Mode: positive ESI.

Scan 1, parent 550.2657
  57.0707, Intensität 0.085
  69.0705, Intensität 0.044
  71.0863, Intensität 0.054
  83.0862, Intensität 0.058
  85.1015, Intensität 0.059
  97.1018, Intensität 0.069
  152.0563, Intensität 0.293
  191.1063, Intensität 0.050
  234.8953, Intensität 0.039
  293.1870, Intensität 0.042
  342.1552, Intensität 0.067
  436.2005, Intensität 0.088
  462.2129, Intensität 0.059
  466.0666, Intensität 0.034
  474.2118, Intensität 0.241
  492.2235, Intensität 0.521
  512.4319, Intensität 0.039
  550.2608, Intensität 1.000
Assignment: Formula candidates: C28H40NO10+, score 0.54. Under C28H40NO10+: assigned ions: 492.2235 C25H34NO9+, 474.2118 C25H32NO8+, 462.2129 C24H32NO8+, 342.1552 C16H24NO7+, 191.1063 C12H15O2+, 152.0563 C4H10NO5+, 97.1018 C7H13+, 85.1015 C6H13+, 83.0862 C6H11+, 71.0863 C5H11+, 69.0705 C5H9+, 57.0707 C4H9+. RT 6.8 min.

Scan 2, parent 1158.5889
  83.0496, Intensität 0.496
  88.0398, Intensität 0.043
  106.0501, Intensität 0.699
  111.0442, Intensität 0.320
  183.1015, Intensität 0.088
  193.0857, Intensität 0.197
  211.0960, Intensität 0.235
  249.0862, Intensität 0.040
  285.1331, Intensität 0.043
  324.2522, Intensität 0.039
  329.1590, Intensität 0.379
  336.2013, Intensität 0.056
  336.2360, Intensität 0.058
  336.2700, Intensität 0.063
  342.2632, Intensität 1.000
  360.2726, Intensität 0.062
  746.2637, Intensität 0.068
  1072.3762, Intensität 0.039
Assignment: By mass alone: 111.0442 C6H7O2+, 106.0501 C3H8NO3+, 83.0496 C5H7O+. RT 6.9 min.

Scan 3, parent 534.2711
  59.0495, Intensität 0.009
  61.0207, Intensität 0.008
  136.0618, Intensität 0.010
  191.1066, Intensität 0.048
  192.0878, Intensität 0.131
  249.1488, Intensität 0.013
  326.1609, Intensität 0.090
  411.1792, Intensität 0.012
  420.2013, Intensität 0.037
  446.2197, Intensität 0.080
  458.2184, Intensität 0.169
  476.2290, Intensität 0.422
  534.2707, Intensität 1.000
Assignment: Formula candidates: C28H40NO9+, score 0.61. Under C28H40NO9+: assigned ions: 476.2290 C25H34NO8+, 458.2184 C25H32NO7+, 446.2197 C24H32NO7+, 420.2013 C22H30NO7+, 326.1609 C16H24NO6+, 192.0878 C7H14NO5+, 191.1066 C12H15O2+. RT 6.9 min.

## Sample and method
Source: Nepeta x faassenii
Mass spectrometer: Orbitrap Fusion
Sample: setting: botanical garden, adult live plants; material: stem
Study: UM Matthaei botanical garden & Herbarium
